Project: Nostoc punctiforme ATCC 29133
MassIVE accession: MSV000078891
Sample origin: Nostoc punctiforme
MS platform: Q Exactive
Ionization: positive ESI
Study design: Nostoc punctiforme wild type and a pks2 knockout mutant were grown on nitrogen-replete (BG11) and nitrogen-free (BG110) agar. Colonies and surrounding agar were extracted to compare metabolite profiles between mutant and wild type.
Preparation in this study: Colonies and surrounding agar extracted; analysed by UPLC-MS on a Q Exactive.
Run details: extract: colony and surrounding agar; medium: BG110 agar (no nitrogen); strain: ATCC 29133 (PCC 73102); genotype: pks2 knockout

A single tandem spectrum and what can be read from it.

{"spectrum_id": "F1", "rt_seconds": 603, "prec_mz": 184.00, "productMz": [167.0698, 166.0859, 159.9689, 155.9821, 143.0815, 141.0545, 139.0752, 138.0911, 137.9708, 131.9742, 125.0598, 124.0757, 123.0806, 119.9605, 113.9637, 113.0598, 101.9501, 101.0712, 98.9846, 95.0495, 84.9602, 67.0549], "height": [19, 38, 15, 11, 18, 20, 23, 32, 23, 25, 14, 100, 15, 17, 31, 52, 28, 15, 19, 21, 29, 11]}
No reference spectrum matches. No formula scored well.
